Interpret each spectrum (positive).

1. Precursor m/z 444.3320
89.059 [9]
121.065 [26] = C8H9O+
133.085 [14]
165.094 [9]
233.190 [16]
315.180 [65] = C16H27O6+ (*c1ccc(OCCOCCOCCOCCOCCO)cc1)
316.188 [11]
427.304 [100] = C24H43O6+ (NH3 lost)
428.310 [23]
444.334 [42] = precursor
Interpretation: Likely CC(C)(C)CC(C)(C)c1ccc(OCCOCCOCCOCCOCCO)cc1 (C24H42O6, [M+NH4]+). Likely class: Benzene and substituted derivatives. Retention 457 s.
Possible structures for C24H42O6 [M+NH4]+ (probability): CC(C)(C)CC(C)(C)c1ccc(OCCOCCOCCOCCOCCO)cc1 0.73; CCCCCC(C)(C)c1ccc(OCCOCCOCCOCCOCCO)cc1 0.05; something else 0.22

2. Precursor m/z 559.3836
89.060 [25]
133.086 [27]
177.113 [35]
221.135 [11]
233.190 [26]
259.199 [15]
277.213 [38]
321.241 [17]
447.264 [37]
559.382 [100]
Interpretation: Ion C30H55O9+, likely [M+H]+ of C30H54O9; structure open. Retention 461 s.

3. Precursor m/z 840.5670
89.060 [8] = C4H9O2+
131.070 [5] = C6H11O3+
133.087 [11]
150.069 [4]
165.089 [5]
233.188 [20]
277.214 [9] = C18H29O2+
375.211 [6] = C29H27+
823.533 [12] = C42H79O15+ (NH3 lost)
840.568 [100] = precursor
Interpretation: Ion C42H82NO15+, likely [M+NH4]+ of C42H78O15; structure open. This scan alone may not settle the call. Retention 463 s.
Possible structures for C42H78O15 [M+NH4]+ (probability): Triton X-100.14, CC(C)(C)CC(C)(C)c1ccc(OCCOCCOCCOCCOCCOCCOCCOCCOCCOCCOCCOCCOCCOCCO)cc1 0.30; CCCCCCCCc1ccc(OCCOCCOCCOCCOCCOCCOCCOCCOCCOCCOCCOCCOCCOCCO)cc1 0.09; something else 0.61

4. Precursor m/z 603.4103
89.059 [40] = C4H9O2+
133.085 [56]
175.094 [14]
177.113 [39]
221.138 [13] = C10H21O5+
233.189 [26]
277.214 [41] = C18H29O2+
321.243 [23] = C20H33O3+
491.282 [21] = C24H43O10+
603.409 [100] = precursor
Interpretation: Tentatively Igepal CA, CC(C)(C)CC(C)(C)c1ccc(OCCOCCOCCOCCOCCOCCOCCOCCOCCO)cc1 or a related isomer (C32H58O10, [M+H]+). Retention 456 s.
Possible structures for C32H58O10 [M+H]+ (probability): Igepal CA, CC(C)(C)CC(C)(C)c1ccc(OCCOCCOCCOCCOCCOCCOCCOCCOCCO)cc1 0.26; something else 0.74

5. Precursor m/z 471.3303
89.059 [49]
133.084 [33]
165.090 [49] = C10H13O2+
209.118 [21] = C12H17O3+
233.191 [50]
277.212 [45]
315.187 [20]
359.208 [100] = C18H31O7+
360.208 [39]
471.332 [91] = precursor
Interpretation: Ion formula probably C26H47O7+. This scan alone may not settle the call. Retention 464 s.
Possible structures for C26H46O7 [M+H]+ (probability): CC(C)(C)CC(C)(C)c1ccc(OCCOCCOCCOCCOCCOCCO)cc1 0.15; CCCCCCCCc1ccc(OCCOCCOCCOCCOCCOCCO)cc1 0.07; CCCCCCCCOCCOCCOCCOCCOCCOCCOc1ccccc1 0.05; CC(C)CCCCCc1ccccc1OCCOCCOCCOCCOCCOCCO 0.04; something else 0.69

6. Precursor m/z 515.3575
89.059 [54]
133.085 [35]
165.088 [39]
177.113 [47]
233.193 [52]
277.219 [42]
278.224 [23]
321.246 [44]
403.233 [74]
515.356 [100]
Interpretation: Ion formula probably C28H51O8+. Retention 460 s.

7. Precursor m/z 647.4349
89.058 [28] = C4H9O2+
133.085 [45]
177.111 [32]
221.136 [18] = C10H21O5+
233.190 [26]
277.217 [34] = C18H29O2+
299.183 [13] = C16H27O5+
321.240 [21] = C20H33O3+
535.305 [14] = C26H47O11+
647.431 [100] = precursor
Interpretation: Ion formula probably C34H63O11+. Retention 462 s.
Possible structures for C34H62O11 [M+H]+ (probability): CC(C)(C)c1ccc(OCCOCCOCCOCCOCCOCCOCCOCCOCCOCCO)c(C(C)(C)C)c1 0.21; Oxtoxynol-10, CC(C)(C)CC(C)(C)c1ccc(OCCOCCOCCOCCOCCOCCOCCOCCOCCOCCO)cc1 0.19; CCCCCCCCc1ccc(C(O)COCCOCCOCCOCCOCCOCCOCCOCCOCCO)cc1 0.06; CCCCCCCCc1ccc(OCCOCCOCCOCCOCCOCCOCCOCCOCCOCCO)cc1 0.04; CC(C)CCCCCc1ccc(OCCOCCOCCOCCOCCOCCOCCOCCOCCOCCO)cc1 0.03; something else 0.47

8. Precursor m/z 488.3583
89.060 [13]
121.064 [17] = C8H9O+
133.086 [16]
165.089 [11] = C10H13O2+
233.189 [17]
277.215 [15]
359.205 [41] = C18H31O7+ (*c1ccc(OCCOCCOCCOCCOCCOCCO)cc1)
471.332 [100] = C26H47O7+ (NH3 lost)
472.335 [27]
488.357 [87] = precursor
Interpretation: Likely CC(C)(C)CC(C)(C)c1ccc(OCCOCCOCCOCCOCCOCCO)cc1 (C26H46O7, [M+NH4]+). Likely class: Benzene and substituted derivatives. Retention 455 s.
Possible structures for C26H46O7 [M+NH4]+ (probability): CC(C)(C)CC(C)(C)c1ccc(OCCOCCOCCOCCOCCOCCO)cc1 0.76; something else 0.24

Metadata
Sample origin: Citrus sinensis
Mass spectrometer: maXis 4G
Material: leaf
Extract: ethanol (100%)
Project: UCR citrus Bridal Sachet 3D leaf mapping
